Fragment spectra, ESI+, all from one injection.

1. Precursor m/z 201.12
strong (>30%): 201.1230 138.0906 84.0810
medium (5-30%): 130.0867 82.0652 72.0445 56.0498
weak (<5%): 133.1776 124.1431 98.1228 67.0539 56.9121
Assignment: No confident formula. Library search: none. Observed at 663 s.

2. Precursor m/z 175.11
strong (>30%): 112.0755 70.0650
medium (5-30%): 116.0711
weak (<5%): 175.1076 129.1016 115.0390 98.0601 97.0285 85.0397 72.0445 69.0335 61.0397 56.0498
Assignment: Small ions: 116.0711 C5H10NO2+. No confident formula. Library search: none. Observed at 667 s.

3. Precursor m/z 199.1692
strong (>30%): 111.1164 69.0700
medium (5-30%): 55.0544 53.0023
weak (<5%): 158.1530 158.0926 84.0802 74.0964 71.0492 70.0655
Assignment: Small ions: 69.0700 C5H9+, 55.0544 C4H7+. No confident formula. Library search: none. Observed at 662 s.

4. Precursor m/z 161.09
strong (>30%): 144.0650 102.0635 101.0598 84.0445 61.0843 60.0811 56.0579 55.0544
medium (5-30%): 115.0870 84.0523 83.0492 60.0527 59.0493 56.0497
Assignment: Small ions: 60.0811 C3H10N+. No confident formula. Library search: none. Observed at 661 s.

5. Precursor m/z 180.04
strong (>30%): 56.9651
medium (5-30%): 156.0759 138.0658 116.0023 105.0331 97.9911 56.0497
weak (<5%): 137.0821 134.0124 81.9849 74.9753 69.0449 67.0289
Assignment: Small ions: 105.0331 C7H5O+, 56.0497 C3H6N+. No confident formula. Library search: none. Observed at 670 s.

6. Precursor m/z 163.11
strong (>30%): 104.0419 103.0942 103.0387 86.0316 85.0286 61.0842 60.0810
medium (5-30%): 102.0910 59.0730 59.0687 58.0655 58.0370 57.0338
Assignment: Small ions: 58.0655 C3H8N+, 57.0338 C3H5O+. No confident formula. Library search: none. Observed at 664 s.

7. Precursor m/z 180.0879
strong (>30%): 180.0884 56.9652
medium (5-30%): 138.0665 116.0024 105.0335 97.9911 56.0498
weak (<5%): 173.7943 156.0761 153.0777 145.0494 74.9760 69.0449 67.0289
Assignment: Small ions: 138.0665 C6H8N3O+, 56.0498 C3H6N+. No confident formula. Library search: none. Observed at 668 s.

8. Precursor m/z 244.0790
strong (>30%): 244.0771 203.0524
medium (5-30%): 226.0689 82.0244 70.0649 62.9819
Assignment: Small ions: 70.0649 C4H8N+. No confident formula. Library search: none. Observed at 663 s.

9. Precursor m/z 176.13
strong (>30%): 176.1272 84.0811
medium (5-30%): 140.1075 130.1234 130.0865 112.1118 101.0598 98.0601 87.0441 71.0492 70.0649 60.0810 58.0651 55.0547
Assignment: Small ions: 130.0865 C6H12NO2+, 112.1118 C7H14N+, 101.0598 C5H9O2+, 87.0441 C4H7O2+, 84.0811 C5H10N+, 71.0492 C4H7O+, 60.0810 C3H10N+, 58.0651 C3H8N+, 55.0547 C4H7+. No confident formula. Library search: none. Observed at 663 s.

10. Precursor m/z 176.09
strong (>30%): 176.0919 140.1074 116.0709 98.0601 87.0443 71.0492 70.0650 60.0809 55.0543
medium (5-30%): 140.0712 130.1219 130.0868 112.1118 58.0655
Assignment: Small ions: 98.0601 C5H8NO+, 87.0443 C4H7O2+, 71.0492 C4H7O+, 70.0650 C4H8N+, 60.0809 C3H10N+, 55.0543 C4H7+. No confident formula. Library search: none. Observed at 667 s.

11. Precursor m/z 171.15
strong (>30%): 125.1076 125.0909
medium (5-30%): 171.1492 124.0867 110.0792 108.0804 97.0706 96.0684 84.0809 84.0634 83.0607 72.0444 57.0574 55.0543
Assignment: Small ions: 125.1076 C7H13N2+, 84.0809 C5H10N+, 83.0607 C4H7N2+, 72.0444 C3H6NO+, 55.0543 C4H7+. No confident formula. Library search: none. Observed at 670 s.

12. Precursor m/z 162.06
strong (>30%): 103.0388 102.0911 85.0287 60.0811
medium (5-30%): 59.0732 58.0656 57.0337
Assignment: Small ions: 102.0911 C5H12NO+, 85.0287 C4H5O2+, 60.0811 C3H10N+, 58.0656 C3H8N+, 57.0337 C3H5O+. No confident formula. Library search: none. Observed at 663 s.

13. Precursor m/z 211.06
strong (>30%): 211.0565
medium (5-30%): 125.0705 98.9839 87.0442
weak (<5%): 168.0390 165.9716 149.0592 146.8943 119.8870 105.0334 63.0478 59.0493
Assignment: Small ions: 87.0442 C4H7O2+, 59.0493 C3H7O+. No confident formula. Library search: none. Observed at 674 s.

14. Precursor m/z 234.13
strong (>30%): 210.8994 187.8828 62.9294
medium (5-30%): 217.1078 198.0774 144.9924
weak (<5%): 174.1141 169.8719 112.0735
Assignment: Likely inorganic or metal-containing ion. Observed at 666 s.

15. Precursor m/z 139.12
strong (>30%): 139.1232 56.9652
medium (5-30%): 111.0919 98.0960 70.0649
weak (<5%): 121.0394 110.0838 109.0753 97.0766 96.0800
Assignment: No confident formula. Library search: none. Observed at 671 s.

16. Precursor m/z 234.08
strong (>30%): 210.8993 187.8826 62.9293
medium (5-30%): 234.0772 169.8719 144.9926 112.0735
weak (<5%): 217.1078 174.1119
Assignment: Likely inorganic or metal-containing ion. Observed at 662 s.

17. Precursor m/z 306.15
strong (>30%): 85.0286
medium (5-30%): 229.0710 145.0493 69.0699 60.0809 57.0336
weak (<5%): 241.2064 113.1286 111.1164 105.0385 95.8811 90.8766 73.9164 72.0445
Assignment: Small ions: 85.0286 C4H5O2+, 69.0699 C5H9+, 60.0809 C3H10N+, 57.0336 C3H5O+. No confident formula. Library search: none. Observed at 666 s.

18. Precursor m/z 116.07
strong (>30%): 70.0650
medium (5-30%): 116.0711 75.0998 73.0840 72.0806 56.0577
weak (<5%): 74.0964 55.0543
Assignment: Small ions: 72.0806 C4H10N+, 70.0650 C4H8N+. No confident formula. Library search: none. Observed at 670 s.

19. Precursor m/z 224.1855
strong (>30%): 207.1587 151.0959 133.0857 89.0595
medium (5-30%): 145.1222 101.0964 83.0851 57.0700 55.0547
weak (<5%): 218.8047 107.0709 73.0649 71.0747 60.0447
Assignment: No confident formula. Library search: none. Observed at 670 s.

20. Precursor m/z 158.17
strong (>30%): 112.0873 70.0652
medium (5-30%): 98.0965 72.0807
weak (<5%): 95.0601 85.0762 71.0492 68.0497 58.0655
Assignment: No confident formula. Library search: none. Observed at 669 s.

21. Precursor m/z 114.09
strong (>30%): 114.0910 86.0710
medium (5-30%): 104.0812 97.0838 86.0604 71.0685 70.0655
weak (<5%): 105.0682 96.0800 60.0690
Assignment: Small ions: 86.0710 C3H8N3+, 86.0604 C4H8NO+, 70.0655 C4H8N+. No confident formula. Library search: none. Observed at 674 s.

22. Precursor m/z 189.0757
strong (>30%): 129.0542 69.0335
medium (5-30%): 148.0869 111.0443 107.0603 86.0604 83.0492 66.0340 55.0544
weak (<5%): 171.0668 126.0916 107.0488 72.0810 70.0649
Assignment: Small ions: 129.0542 C6H9O3+, 111.0443 C6H7O2+, 107.0603 C6H7N2+, 86.0604 C4H8NO+, 83.0492 C5H7O+, 69.0335 C4H5O+, 66.0340 C4H4N+, 55.0544 C4H7+. No confident formula. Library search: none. Observed at 673 s.

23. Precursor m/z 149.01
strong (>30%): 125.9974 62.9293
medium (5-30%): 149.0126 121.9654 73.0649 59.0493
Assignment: No confident formula. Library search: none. Observed at 661 s.

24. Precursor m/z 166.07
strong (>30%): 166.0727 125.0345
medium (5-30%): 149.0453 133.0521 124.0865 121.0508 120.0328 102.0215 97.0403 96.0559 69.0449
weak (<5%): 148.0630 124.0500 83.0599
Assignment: Small ions: 96.0559 C4H6N3+, 83.0599 C4H7N2+, 69.0449 C3H5N2+. No confident formula. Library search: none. Observed at 661 s.

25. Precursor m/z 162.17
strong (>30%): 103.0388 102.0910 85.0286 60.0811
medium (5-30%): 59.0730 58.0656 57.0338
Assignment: No confident formula. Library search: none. Observed at 663 s.

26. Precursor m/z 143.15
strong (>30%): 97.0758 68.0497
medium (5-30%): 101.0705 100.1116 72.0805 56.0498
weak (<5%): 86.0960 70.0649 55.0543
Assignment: No confident formula. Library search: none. Observed at 665 s.

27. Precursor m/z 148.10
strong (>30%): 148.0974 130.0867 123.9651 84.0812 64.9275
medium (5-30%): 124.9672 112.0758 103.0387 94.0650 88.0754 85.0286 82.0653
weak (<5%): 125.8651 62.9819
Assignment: Small ions: 94.0650 C6H8N+, 82.0653 C5H8N+. No confident formula. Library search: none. Observed at 669 s.

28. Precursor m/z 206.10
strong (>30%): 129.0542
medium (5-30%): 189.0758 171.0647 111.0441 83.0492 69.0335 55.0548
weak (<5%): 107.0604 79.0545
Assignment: Small ions: 129.0542 C6H9O3+. No confident formula. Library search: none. Observed at 672 s.

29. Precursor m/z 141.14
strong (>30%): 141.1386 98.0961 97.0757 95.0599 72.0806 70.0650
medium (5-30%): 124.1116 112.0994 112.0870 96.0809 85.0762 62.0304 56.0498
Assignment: Small ions: 98.0961 C6H12N+, 97.0757 C5H9N2+, 96.0809 C6H10N+, 85.0762 C4H9N2+, 72.0806 C4H10N+, 70.0650 C4H8N+, 56.0498 C3H6N+. No confident formula. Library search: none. Observed at 672 s.

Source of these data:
Species: Homo sapiens
MS platform: Q Exactive
Extract: chloroform/methanol/water (1:3:1)
Method: pHILIC, Q Exactive, positive mode MS/MS
Clinical group: resistant hypertension patients
Material: urine
Smoking: NonSmoker
Data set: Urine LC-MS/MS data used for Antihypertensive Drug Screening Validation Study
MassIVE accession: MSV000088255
